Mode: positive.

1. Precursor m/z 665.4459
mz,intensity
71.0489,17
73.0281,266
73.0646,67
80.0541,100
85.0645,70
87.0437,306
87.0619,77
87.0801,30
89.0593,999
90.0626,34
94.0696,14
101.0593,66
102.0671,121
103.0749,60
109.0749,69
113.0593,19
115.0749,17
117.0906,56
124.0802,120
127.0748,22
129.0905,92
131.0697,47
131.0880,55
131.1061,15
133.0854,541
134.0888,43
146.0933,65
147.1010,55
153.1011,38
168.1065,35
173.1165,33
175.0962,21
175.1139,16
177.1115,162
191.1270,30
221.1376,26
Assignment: By mass alone: 147.1010 C7H15O3+, 133.0854 C6H13O3+, 129.0905 C7H13O2+, 117.0906 C6H13O2+, 103.0749 C5H11O2+, 101.0593 C5H9O2+, 89.0593 C4H9O2+, 87.0437 C4H7O2+, 85.0645 C5H9O+, 73.0646 C4H9O+, 73.0281 C3H5O2+. No confident formula. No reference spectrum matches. It comes off at 24.7 min.

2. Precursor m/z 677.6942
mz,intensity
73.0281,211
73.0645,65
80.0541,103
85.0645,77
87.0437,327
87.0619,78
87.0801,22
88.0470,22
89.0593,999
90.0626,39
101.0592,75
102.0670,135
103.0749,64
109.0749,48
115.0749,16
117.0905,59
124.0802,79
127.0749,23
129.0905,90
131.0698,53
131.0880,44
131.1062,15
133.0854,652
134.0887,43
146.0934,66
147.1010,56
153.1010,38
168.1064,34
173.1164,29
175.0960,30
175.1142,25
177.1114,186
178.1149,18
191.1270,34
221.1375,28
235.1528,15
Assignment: By mass alone: 147.1010 C7H15O3+, 133.0854 C6H13O3+, 131.0698 C6H11O3+, 129.0905 C7H13O2+, 117.0905 C6H13O2+, 103.0749 C5H11O2+, 101.0592 C5H9O2+, 89.0593 C4H9O2+, 87.0437 C4H7O2+, 85.0645 C5H9O+, 73.0645 C4H9O+, 73.0281 C3H5O2+. No confident formula. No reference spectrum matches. It comes off at 24.7 min.

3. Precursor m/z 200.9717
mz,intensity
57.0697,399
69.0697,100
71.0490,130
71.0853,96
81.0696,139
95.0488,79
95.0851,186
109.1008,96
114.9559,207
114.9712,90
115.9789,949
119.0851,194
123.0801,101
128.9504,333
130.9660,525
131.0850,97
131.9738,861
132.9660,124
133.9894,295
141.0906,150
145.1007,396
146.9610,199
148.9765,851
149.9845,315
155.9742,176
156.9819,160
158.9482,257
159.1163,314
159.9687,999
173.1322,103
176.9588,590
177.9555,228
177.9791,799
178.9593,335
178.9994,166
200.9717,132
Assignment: Likely inorganic or metal-containing ion. It comes off at 24.7 min.

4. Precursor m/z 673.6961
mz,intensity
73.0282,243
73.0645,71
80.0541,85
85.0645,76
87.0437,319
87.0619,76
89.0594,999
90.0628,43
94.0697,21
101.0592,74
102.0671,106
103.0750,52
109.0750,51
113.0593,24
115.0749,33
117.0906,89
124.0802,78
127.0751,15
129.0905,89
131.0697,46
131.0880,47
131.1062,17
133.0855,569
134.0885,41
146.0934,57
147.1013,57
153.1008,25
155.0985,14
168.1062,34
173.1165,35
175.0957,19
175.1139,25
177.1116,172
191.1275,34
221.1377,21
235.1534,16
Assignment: By mass alone: 147.1013 C7H15O3+, 133.0855 C6H13O3+, 129.0905 C7H13O2+, 117.0906 C6H13O2+, 103.0750 C5H11O2+, 101.0592 C5H9O2+, 89.0594 C4H9O2+, 87.0437 C4H7O2+, 85.0645 C5H9O+, 73.0645 C4H9O+, 73.0282 C3H5O2+. No confident formula. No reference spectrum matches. It comes off at 24.7 min.

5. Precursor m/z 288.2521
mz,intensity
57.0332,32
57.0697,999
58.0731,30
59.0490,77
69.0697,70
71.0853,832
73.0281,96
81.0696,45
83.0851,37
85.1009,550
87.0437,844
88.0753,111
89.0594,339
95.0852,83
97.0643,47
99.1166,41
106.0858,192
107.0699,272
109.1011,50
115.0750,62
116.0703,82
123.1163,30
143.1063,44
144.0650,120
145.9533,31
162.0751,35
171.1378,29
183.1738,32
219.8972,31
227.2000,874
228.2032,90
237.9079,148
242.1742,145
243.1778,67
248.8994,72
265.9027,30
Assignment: Ion C16H34NO3+, likely [M+H]+ of C16H33NO3; structure open. It comes off at 24.8 min.
Peaks: 57.0697 = C4H9+ | 59.0490 = C3H7O+ | 69.0697 = C5H9+ | 71.0853 = C5H11+ | 73.0281 = C3H5O2+ | 81.0696 = C6H9+ | 85.1009 = C6H13+ | 87.0437 = C4H7O2+ | 88.0753 = C4H10NO+ | 95.0852 = C7H11+ | 97.0643 = C6H9O+ | 99.1166 = C7H15+ | 106.0858 = C4H12NO2+ | 107.0699 = C4H11O3+ | 109.1011 = C8H13+ | 115.0750 = C6H11O2+ | 116.0703 = C5H10NO2+ | 143.1063 = C8H15O2+ | 227.2000 = C14H27O2+ (loss of C2H7NO)

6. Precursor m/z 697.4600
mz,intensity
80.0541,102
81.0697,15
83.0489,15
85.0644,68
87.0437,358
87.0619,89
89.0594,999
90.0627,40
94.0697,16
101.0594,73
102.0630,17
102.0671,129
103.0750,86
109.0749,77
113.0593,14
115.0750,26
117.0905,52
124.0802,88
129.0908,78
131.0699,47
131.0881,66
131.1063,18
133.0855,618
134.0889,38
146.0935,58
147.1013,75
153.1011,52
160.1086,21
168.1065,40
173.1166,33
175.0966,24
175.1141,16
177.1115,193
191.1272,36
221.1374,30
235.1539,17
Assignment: By mass alone: 147.1013 C7H15O3+, 133.0855 C6H13O3+, 129.0908 C7H13O2+, 117.0905 C6H13O2+, 103.0750 C5H11O2+, 101.0594 C5H9O2+, 89.0594 C4H9O2+, 87.0437 C4H7O2+, 85.0644 C5H9O+. Tentative formulas, best first: C37H65N2O10+ 0.22. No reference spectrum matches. It comes off at 24.8 min.

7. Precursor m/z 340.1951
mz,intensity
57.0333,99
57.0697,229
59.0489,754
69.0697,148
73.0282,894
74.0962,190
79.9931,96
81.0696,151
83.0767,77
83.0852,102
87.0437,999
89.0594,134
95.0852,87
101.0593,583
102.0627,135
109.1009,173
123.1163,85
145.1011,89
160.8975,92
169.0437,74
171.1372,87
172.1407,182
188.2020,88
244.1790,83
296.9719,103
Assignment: Ion C14H30NO8+, likely [M+NH4]+ of C14H26O8; structure open. It comes off at 24.8 min.
Peaks: 57.0333 = C3H5O+ | 57.0697 = C4H9+ | 59.0489 = C3H7O+ | 69.0697 = C5H9+ | 73.0282 = C3H5O2+ | 81.0696 = C6H9+ | 83.0852 = C6H11+ | 87.0437 = C4H7O2+ | 89.0594 = C4H9O2+ | 95.0852 = C7H11+ | 101.0593 = C5H9O2+ | 109.1009 = C8H13+ | 123.1163 = C9H15+ | 145.1011 = C11H13+ | 171.1372 = C10H19O2+

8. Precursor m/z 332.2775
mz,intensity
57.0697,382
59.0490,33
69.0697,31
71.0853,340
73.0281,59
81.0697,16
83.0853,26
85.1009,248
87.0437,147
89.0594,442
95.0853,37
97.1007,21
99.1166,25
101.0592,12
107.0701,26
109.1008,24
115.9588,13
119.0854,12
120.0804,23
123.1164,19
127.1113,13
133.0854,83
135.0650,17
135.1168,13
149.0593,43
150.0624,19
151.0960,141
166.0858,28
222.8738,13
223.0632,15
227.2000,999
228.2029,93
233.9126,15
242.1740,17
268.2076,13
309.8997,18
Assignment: Tentative composition C18H38NO4+. It comes off at 24.8 min.
Peaks: 57.0697 = C4H9+ | 71.0853 = C5H11+ | 73.0281 = C3H5O2+ | 85.1009 = C6H13+ | 87.0437 = C4H7O2+ | 151.0960 = C6H15O4+ | 227.2000 = C14H27O2+

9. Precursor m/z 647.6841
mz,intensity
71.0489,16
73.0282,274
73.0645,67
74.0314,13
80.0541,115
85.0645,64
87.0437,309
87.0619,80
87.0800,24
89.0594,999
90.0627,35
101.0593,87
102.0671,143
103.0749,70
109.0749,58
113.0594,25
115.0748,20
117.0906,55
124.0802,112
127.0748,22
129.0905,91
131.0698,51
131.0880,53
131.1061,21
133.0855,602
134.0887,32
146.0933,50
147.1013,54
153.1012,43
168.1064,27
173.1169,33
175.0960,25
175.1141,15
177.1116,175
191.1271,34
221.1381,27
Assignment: By mass alone: 147.1013 C7H15O3+, 133.0855 C6H13O3+, 131.0698 C6H11O3+, 129.0905 C7H13O2+, 117.0906 C6H13O2+, 103.0749 C5H11O2+, 101.0593 C5H9O2+, 89.0594 C4H9O2+, 87.0437 C4H7O2+, 85.0645 C5H9O+, 73.0645 C4H9O+, 73.0282 C3H5O2+. No confident formula. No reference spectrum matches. It comes off at 24.8 min.

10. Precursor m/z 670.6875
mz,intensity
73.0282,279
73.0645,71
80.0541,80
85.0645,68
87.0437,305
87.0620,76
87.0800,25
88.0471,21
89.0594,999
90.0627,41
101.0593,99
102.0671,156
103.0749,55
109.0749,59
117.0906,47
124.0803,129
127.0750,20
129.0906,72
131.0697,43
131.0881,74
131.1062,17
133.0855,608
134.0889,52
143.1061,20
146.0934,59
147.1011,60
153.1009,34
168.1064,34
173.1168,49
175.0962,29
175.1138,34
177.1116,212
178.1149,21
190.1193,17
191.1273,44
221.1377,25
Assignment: By mass alone: 147.1011 C7H15O3+, 133.0855 C6H13O3+, 129.0906 C7H13O2+, 103.0749 C5H11O2+, 101.0593 C5H9O2+, 89.0594 C4H9O2+, 87.0437 C4H7O2+, 85.0645 C5H9O+, 73.0645 C4H9O+, 73.0282 C3H5O2+. No confident formula. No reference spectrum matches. It comes off at 24.8 min.

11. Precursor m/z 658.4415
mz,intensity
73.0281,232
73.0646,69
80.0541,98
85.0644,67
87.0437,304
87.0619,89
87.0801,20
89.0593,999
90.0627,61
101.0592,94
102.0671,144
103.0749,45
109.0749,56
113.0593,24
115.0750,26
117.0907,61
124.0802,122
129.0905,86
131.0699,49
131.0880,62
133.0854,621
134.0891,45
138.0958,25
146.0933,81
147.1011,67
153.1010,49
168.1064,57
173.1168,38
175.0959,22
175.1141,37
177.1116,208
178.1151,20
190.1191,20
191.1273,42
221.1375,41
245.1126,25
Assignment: Tentative formulas, best first: C35H65NO8P+ 0.58. Top candidate: [M+H]+ of C35H64NO8P. If C35H65NO8P+: fragments: 191.1273 C9H19O4+, 147.1011 C7H15O3+, 131.0699 C6H11O3+, 129.0905 C7H13O2+, 117.0907 C6H13O2+, 103.0749 C5H11O2+, 101.0592 C5H9O2+, 87.0437 C4H7O2+, 85.0644 C5H9O+, 73.0646 C4H9O+, 73.0281 C3H5O2+. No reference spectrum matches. It comes off at 24.8 min.

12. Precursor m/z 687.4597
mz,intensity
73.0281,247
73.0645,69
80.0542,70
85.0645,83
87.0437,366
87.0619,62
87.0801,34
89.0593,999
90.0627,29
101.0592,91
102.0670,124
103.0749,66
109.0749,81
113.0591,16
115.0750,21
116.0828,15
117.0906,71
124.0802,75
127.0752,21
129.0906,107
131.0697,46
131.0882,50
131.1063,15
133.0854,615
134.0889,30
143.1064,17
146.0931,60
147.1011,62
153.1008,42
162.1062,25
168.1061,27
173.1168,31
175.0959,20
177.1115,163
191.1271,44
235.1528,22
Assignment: By mass alone: 147.1011 C7H15O3+, 133.0854 C6H13O3+, 129.0906 C7H13O2+, 117.0906 C6H13O2+, 103.0749 C5H11O2+, 101.0592 C5H9O2+, 89.0593 C4H9O2+, 87.0437 C4H7O2+, 85.0645 C5H9O+, 73.0645 C4H9O+, 73.0281 C3H5O2+. No confident formula. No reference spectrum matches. It comes off at 24.8 min.

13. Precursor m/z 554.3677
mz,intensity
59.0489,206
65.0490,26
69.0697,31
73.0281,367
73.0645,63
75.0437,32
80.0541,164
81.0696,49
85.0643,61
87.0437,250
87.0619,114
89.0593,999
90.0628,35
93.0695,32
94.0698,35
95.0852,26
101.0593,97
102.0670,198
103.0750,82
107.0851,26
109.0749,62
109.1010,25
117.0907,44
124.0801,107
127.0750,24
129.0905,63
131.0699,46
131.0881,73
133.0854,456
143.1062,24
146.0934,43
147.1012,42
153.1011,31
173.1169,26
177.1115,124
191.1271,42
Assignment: Tentative composition C30H52NO8+. It comes off at 24.9 min.
Peaks: 59.0489 = C3H7O+ | 73.0281 = C3H5O2+ | 73.0645 = C4H9O+ | 81.0696 = C6H9+ | 85.0643 = C5H9O+ | 87.0437 = C4H7O2+ | 101.0593 = C5H9O2+ | 103.0750 = C5H11O2+ | 117.0907 = C6H13O2+ | 129.0905 = C7H13O2+ | 131.0699 = C6H11O3+ | 147.1012 = C7H15O3+ | 191.1271 = C9H19O4+

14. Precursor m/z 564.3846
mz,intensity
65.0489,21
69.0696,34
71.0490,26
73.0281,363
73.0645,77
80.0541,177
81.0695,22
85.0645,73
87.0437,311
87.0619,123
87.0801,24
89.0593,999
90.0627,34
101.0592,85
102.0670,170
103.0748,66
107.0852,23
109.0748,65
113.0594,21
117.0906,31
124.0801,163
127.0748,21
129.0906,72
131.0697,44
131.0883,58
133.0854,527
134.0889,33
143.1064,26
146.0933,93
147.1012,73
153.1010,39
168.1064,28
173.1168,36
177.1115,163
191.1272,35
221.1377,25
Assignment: By mass alone: 147.1012 C7H15O3+, 133.0854 C6H13O3+, 129.0906 C7H13O2+, 103.0748 C5H11O2+, 101.0592 C5H9O2+, 89.0593 C4H9O2+, 87.0437 C4H7O2+, 85.0645 C5H9O+, 73.0645 C4H9O+, 73.0281 C3H5O2+. Tentative formulas, best first: C30H55NNaO7+ 0.10. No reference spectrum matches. It comes off at 24.9 min.

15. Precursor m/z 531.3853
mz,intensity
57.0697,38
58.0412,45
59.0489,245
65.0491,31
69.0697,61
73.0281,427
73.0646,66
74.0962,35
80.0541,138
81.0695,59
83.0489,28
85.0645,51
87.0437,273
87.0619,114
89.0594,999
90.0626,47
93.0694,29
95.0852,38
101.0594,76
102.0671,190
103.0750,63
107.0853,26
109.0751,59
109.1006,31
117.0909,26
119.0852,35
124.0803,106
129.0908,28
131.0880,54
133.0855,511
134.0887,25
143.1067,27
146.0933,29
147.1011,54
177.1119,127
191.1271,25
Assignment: By mass alone: 147.1011 C7H15O3+, 133.0855 C6H13O3+, 109.0751 C6H9N2+, 103.0750 C5H11O2+, 101.0594 C5H9O2+, 89.0594 C4H9O2+, 87.0437 C4H7O2+, 85.0645 C5H9O+, 81.0695 C6H9+, 73.0646 C4H9O+, 73.0281 C3H5O2+, 69.0697 C5H9+, 59.0489 C3H7O+. No confident formula. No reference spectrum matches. It comes off at 24.9 min.

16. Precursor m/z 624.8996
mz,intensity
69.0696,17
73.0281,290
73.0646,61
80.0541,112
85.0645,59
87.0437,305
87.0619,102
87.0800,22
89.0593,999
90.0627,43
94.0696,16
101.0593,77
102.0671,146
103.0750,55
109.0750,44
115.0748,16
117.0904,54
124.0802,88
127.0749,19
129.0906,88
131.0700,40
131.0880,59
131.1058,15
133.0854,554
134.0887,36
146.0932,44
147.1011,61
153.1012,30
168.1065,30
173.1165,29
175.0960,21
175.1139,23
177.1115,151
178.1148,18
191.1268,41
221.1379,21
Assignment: By mass alone: 147.1011 C7H15O3+, 133.0854 C6H13O3+, 129.0906 C7H13O2+, 117.0904 C6H13O2+, 103.0750 C5H11O2+, 101.0593 C5H9O2+, 89.0593 C4H9O2+, 87.0437 C4H7O2+, 85.0645 C5H9O+, 73.0646 C4H9O+, 73.0281 C3H5O2+. No confident formula. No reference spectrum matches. It comes off at 24.9 min.

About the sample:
Organism or sample type: Archangium primigenium
Acquired on: Orbitrap Fusion
Method: Orbitrap Fusion
Dataset: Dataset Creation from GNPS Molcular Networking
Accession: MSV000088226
